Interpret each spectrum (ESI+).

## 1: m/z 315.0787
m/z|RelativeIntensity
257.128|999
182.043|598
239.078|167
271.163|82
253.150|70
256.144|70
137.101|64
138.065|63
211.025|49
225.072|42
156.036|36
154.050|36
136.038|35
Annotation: Best ion formula, uncertain: C10H16N2NaO8+. A better scan would help confirm this. Some main peaks are unassigned, so the spectrum may be mixed. Retention time: 172 s.

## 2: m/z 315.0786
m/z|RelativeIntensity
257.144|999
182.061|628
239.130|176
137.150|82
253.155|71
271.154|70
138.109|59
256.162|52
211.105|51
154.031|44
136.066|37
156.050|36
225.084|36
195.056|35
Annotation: Best ion formula, uncertain: C10H16N2NaO8+. A better scan would help confirm this. Some main peaks are unassigned, so the spectrum may be mixed. Retention time: 173 s.

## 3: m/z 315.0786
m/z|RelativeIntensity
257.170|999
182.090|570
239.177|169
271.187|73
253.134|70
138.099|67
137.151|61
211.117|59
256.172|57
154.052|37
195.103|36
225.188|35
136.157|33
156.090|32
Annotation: Best ion formula, uncertain: C10H16N2NaO8+. A better scan would help confirm this. Some main peaks are unassigned, so the spectrum may be mixed. Retention time: 174 s.

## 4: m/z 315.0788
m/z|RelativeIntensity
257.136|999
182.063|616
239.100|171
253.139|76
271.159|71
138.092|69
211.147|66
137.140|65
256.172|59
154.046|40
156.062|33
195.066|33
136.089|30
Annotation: Best ion formula, uncertain: C10H16N2NaO8+. A better scan would help confirm this. Some main peaks are unassigned, so the spectrum may be mixed. Retention time: 175 s.

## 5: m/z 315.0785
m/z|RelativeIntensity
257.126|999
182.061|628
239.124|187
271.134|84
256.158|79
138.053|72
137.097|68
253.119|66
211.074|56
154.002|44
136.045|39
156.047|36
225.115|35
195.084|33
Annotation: Best ion formula, uncertain: C10H16N2NaO8+. A better scan would help confirm this. Some main peaks are unassigned, so the spectrum may be mixed. Retention time: 175 s.

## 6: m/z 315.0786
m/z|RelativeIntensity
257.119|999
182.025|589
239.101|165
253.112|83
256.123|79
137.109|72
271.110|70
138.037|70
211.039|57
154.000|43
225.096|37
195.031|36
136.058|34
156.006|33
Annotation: Best ion formula, uncertain: C10H16N2NaO8+. A better scan would help confirm this. Some main peaks are unassigned, so the spectrum may be mixed. Retention time: 176 s.

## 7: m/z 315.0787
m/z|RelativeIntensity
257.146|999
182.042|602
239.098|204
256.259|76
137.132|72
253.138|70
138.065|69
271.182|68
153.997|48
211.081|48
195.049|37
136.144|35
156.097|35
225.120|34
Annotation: Best ion formula, uncertain: C10H16N2NaO8+. A better scan would help confirm this. Some main peaks are unassigned, so the spectrum may be mixed. Retention time: 177 s.

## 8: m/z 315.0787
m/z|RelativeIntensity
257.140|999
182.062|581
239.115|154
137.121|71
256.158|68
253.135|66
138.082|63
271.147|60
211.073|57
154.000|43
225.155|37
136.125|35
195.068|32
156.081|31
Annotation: Best ion formula, uncertain: C10H16N2NaO8+. A better scan would help confirm this. Some main peaks are unassigned, so the spectrum may be mixed. Retention time: 178 s.

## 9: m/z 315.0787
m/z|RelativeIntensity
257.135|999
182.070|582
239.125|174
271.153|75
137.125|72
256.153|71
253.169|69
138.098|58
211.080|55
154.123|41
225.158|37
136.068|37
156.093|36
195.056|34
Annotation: Best ion formula, uncertain: C10H16N2NaO8+. A better scan would help confirm this. Some main peaks are unassigned, so the spectrum may be mixed. Retention time: 179 s.

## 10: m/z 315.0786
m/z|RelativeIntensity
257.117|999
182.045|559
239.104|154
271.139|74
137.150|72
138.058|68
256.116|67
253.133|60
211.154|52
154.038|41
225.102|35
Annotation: Best ion formula, uncertain: C10H16N2NaO8+. A better scan would help confirm this. Some main peaks are unassigned, so the spectrum may be mixed. Retention time: 180 s.

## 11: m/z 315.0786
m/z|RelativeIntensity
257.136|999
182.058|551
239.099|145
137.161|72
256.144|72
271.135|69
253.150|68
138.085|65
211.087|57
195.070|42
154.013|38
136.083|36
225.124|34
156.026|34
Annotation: Best ion formula, uncertain: C10H16N2NaO8+. A better scan would help confirm this. Some main peaks are unassigned, so the spectrum may be mixed. Retention time: 181 s.

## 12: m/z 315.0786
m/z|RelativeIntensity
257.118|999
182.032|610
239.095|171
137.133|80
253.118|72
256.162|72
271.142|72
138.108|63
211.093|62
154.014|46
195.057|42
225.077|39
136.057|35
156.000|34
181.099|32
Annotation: Best ion formula, uncertain: C10H16N2NaO8+. A better scan would help confirm this. Some main peaks are unassigned, so the spectrum may be mixed. Retention time: 182 s.

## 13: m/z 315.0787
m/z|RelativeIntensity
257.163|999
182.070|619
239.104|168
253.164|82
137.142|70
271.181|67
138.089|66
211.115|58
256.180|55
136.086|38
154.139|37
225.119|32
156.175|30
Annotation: Best ion formula, uncertain: C10H16N2NaO8+. A better scan would help confirm this. Some main peaks are unassigned, so the spectrum may be mixed. Retention time: 182 s.

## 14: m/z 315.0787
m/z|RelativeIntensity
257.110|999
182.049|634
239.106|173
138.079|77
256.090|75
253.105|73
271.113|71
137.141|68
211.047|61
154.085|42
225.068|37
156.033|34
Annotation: Best ion formula, uncertain: C10H16N2NaO8+. A better scan would help confirm this. Some main peaks are unassigned, so the spectrum may be mixed. Retention time: 183 s.

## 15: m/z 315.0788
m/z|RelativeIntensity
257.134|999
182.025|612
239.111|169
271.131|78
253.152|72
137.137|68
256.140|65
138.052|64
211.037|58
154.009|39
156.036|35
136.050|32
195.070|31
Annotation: Best ion formula, uncertain: C10H16N2NaO8+. A better scan would help confirm this. Some main peaks are unassigned, so the spectrum may be mixed. Retention time: 184 s.

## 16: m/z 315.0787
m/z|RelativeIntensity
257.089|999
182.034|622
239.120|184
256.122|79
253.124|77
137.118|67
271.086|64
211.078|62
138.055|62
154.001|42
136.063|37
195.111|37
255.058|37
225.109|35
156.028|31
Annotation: Likely EDTA, O=C(O)CN(CCN(CC(=O)O)CC(=O)O)CC(=O)O (C10H16N2O8, [M+Na]+). A better scan would help confirm this. Retention time: 185 s.
Annotated peaks: 138.055 = C7H8NO2+ loss of C3H8NNaO6
Possible structures for C10H16N2O8 [M+Na]+ (probability): 76% EDTA, O=C(O)CN(CCN(CC(=O)O)CC(=O)O)CC(=O)O; 24% other

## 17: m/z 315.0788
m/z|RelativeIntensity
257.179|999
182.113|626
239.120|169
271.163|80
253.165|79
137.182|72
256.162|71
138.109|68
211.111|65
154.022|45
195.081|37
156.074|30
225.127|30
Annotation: Best ion formula, uncertain: C10H16N2NaO8+. A better scan would help confirm this. Some main peaks are unassigned, so the spectrum may be mixed. Retention time: 186 s.

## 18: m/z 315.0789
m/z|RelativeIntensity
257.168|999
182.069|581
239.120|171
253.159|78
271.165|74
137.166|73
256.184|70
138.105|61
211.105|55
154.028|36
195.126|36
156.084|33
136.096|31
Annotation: Best ion formula, uncertain: C10H16N2NaO8+. A better scan would help confirm this. Some main peaks are unassigned, so the spectrum may be mixed. Retention time: 187 s.

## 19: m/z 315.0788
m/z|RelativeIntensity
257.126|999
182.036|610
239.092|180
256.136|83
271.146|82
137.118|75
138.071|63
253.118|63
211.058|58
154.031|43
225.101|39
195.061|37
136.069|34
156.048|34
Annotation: Best ion formula, uncertain: C10H16N2NaO8+. A better scan would help confirm this. Some main peaks are unassigned, so the spectrum may be mixed. Retention time: 188 s.

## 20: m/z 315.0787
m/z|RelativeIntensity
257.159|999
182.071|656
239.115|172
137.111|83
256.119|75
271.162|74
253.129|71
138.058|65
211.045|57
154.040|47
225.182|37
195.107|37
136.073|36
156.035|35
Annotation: Best ion formula, uncertain: C10H16N2NaO8+. A better scan would help confirm this. Some main peaks are unassigned, so the spectrum may be mixed. Retention time: 189 s.

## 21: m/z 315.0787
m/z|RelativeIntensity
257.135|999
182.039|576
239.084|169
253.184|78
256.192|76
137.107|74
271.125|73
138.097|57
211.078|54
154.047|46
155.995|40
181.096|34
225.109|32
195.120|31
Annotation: Best ion formula, uncertain: C10H16N2NaO8+. A better scan would help confirm this. Some main peaks are unassigned, so the spectrum may be mixed. Retention time: 189 s.

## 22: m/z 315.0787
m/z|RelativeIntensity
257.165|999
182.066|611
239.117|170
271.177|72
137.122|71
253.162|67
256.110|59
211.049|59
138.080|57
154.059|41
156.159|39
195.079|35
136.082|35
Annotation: Best ion formula, uncertain: C10H16N2NaO8+. A better scan would help confirm this. Some main peaks are unassigned, so the spectrum may be mixed. Retention time: 190 s.

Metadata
Source: Homo sapiens
Mass spectrometer: LTQ Orbitrap Velos (Thermo Scientific)
Material: maternal plasma
Project: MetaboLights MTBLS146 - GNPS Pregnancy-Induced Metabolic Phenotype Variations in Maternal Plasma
Tags: Homo sapiens
